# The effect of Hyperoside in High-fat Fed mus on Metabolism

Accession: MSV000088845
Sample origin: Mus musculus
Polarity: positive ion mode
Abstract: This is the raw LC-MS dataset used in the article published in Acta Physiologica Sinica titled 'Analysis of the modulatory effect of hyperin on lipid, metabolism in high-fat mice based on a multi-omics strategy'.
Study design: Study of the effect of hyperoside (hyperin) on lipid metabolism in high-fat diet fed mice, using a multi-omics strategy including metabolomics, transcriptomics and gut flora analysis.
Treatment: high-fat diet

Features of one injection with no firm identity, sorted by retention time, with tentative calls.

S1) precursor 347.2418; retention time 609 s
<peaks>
[71.050, 35] <C4H7O+>
[81.070, 37] <C6H9+>
[83.086, 25] <C6H11+>
[93.070, 29] <C7H9+>
[95.086, 37] <C7H11+>
[105.070, 25] <C8H9+>
[107.049, 42] <C7H7O+>
[107.086, 54] <C8H11+>
[109.065, 38] <C7H9O+>
[109.101, 34] <C8H13+>
[111.081, 26] <C7H11O+>
[119.086, 26] <C9H11+>
[121.101, 45] <C9H13+>
[131.086, 21] <C10H11+>
[133.101, 25] <C10H13+>
[137.060, 95] <C8H9O2+>
[139.111, 34] <C9H15O+>
[159.117, 21] <C12H15+>
[163.075, 100] <C10H11O2+>
[275.200, 82] <C18H27O2+ (loss of H8O4)>
[287.199, 32]
[301.107, 57]
</peaks>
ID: Tentative composition C18H35O6+. Confidence 0.53.
Candidates for C18H34O6 [M+H]+, with the chance of each: Phloionic acid, O=C(O)CCCCCCCC(O)C(O)CCCCCCCC(=O)O, p=0.14 | 13-(2,3-dihydroxycyclopentyl)-6,7-dihydroxytridecanoic acid, O=C(O)CCCCC(O)C(O)CCCCCCC1CCC(O)C1O, p=0.04 | none of these, p=0.82

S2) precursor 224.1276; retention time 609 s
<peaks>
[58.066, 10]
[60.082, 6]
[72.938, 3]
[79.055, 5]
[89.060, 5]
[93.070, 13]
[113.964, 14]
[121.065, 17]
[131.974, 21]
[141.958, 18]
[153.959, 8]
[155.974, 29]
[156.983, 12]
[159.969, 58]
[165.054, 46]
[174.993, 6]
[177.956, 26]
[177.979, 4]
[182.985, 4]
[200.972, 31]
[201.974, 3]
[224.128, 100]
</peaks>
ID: Tentative composition C12H18NO3+. Much of the strong signal is not assigned to this ion.

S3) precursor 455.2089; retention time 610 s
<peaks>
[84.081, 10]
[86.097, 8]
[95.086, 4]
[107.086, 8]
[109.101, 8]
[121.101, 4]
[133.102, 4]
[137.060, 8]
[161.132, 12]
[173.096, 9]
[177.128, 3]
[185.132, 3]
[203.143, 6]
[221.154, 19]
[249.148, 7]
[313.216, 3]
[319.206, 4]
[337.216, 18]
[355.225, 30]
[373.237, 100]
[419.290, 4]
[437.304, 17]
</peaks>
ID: Fragments with one fitting formula: 161.132 C12H17+, 137.060 C8H9O2+, 109.101 C8H13+, 107.086 C8H11+, 86.097 C5H12N+, 84.081 C5H10N+. No formula scored well. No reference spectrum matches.
